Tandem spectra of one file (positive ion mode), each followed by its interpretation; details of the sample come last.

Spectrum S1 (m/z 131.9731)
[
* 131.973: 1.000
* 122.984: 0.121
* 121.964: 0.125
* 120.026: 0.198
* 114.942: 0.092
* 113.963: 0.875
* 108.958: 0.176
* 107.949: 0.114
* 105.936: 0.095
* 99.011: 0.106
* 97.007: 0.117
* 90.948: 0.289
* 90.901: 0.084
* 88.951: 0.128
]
Likely iron adduct ion: FeC2H6NO2+. A better scan would help confirm this. Elutes at 14.9 min.

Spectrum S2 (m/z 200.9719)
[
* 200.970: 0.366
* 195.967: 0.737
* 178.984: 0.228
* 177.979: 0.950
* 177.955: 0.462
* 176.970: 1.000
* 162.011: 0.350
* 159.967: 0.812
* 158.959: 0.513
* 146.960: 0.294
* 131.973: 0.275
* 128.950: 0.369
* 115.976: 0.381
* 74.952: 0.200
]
Reads as inorganic or metal-containing ion. Elutes at 14.8 min.

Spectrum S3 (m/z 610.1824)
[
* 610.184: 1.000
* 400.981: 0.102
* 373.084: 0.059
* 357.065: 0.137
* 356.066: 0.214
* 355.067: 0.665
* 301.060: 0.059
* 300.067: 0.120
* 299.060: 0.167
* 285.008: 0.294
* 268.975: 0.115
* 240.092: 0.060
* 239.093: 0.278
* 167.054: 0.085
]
Reads as siloxane background ion. Elutes at 14.3 min.

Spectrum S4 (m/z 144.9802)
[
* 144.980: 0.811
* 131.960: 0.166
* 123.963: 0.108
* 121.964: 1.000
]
Reads as inorganic or metal-containing ion. A better scan would help confirm this. Elutes at 14.6 min.

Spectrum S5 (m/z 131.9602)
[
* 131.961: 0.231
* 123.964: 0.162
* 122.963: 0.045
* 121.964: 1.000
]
Reads as inorganic or metal-containing ion. A better scan would help confirm this. Elutes at 14.6 min.

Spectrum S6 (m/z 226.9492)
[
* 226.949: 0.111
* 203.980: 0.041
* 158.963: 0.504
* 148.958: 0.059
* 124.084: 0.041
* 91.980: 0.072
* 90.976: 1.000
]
Reads as inorganic or metal-containing ion. Elutes at 14.6 min.

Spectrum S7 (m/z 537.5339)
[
* 537.540: 0.451
* 299.307: 0.173 = C18H39N2O+
* 283.284: 0.149
* 282.279: 1.000 = C18H36NO+
* 281.291: 0.073
]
Tentatively N-[2-(hexadecanoylamino)ethyl]hexadecanamide, CCCCCCCCCCCCCCCC(=O)NCCNC(=O)CCCCCCCCCCCCCCC or a related isomer (C34H68N2O2, [M+H]+). Class: Fatty Acyls. Elutes at 14.3 min.
Ranked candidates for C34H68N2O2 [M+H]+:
69% N-[2-(hexadecanoylamino)ethyl]hexadecanamide, CCCCCCCCCCCCCCCC(=O)NCCNC(=O)CCCCCCCCCCCCCCC
31% something else

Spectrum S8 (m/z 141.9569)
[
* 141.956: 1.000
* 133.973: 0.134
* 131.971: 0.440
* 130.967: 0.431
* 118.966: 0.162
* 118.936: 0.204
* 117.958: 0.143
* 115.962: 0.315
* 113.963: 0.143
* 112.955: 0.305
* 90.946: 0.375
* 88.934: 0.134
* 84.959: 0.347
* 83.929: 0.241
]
Reads as inorganic or metal-containing ion. A better scan would help confirm this. Elutes at 14.7 min.

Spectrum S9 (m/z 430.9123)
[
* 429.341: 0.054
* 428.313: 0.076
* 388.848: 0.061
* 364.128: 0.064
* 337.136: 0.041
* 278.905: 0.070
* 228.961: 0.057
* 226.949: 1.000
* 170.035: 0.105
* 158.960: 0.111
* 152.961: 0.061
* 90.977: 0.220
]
Reads as inorganic or metal-containing ion. Elutes at 14.6 min.

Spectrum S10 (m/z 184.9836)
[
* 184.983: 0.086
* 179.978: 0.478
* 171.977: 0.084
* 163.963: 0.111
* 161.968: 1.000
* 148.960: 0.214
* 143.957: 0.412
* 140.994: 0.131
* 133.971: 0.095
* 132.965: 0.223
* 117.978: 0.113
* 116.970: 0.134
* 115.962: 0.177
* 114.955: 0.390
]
Reads as inorganic or metal-containing ion. Elutes at 14.7 min.

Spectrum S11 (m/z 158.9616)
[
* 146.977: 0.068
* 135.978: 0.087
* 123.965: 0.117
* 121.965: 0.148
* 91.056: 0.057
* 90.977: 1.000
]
Reads as inorganic or metal-containing ion. Elutes at 14.5 min.

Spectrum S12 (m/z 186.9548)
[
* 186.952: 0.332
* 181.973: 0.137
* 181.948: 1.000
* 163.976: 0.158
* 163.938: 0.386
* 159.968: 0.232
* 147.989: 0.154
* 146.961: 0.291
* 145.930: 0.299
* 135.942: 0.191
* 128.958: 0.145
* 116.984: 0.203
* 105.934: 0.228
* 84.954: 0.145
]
Reads as inorganic or metal-containing ion. A better scan would help confirm this. Elutes at 14.8 min.

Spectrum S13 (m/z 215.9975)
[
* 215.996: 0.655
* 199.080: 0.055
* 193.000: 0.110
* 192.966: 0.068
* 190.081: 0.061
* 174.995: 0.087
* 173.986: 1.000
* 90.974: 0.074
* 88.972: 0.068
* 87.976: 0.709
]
Reads as inorganic or metal-containing ion. A better scan would help confirm this. Elutes at 14.3 min.

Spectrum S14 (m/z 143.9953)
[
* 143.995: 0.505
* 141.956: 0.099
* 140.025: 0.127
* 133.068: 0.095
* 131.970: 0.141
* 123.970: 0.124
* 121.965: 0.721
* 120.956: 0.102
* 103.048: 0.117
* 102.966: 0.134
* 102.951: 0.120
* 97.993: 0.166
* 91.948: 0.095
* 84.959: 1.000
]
Reads as inorganic or metal-containing ion. A better scan would help confirm this. Elutes at 14.8 min.

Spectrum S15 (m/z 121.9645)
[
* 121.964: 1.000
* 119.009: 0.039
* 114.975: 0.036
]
Reads as inorganic or metal-containing ion. A better scan would help confirm this. Elutes at 14.6 min.

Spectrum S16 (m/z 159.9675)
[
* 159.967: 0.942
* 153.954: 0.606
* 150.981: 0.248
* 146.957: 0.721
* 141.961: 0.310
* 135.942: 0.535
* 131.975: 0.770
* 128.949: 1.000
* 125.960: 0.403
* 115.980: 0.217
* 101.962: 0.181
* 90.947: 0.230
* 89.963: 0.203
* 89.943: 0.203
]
Reads as inorganic or metal-containing ion. A better scan would help confirm this. Elutes at 14.8 min.

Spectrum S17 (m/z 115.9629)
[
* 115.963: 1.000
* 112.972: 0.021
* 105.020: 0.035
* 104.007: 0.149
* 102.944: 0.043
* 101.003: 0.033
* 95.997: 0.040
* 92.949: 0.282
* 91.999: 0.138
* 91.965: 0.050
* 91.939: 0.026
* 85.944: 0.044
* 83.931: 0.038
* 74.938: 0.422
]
Reads as inorganic or metal-containing ion. A better scan would help confirm this. Elutes at 14.7 min.

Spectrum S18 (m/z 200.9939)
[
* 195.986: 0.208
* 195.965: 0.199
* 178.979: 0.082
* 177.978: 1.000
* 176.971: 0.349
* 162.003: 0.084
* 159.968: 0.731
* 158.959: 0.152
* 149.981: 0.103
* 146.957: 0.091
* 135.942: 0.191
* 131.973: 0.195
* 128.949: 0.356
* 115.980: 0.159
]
Reads as inorganic or metal-containing ion. Elutes at 14.9 min.

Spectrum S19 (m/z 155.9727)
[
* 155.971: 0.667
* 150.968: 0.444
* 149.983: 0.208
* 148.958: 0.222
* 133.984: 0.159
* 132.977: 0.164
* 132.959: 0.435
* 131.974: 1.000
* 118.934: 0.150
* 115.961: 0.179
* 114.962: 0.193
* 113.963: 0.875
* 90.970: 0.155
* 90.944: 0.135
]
Likely iron adduct ion: FeC4H6NO2+. A better scan would help confirm this. Elutes at 14.9 min.

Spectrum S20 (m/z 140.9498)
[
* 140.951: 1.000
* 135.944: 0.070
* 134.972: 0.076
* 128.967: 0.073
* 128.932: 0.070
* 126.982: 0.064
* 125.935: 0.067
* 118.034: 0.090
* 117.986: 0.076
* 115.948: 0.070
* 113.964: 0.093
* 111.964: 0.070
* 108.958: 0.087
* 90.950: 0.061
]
Reads as inorganic or metal-containing ion. A better scan would help confirm this. Elutes at 14.7 min.

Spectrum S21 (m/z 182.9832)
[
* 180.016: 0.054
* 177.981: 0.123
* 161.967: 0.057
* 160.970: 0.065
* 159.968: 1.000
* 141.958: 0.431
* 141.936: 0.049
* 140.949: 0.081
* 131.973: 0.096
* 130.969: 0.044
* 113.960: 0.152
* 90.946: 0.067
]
Reads as inorganic or metal-containing ion. Elutes at 14.8 min.

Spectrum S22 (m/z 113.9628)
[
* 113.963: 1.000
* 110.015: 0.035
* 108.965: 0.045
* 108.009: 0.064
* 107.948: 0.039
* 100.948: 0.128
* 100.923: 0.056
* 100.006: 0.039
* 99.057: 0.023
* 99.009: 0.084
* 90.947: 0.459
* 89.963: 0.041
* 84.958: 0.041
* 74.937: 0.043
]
Reads as inorganic or metal-containing ion. Elutes at 14.8 min.

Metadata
Source: Citrus sinensis
Instrument: maXis 4G
Material: leaf
Extract: ethanol (100%)
Project: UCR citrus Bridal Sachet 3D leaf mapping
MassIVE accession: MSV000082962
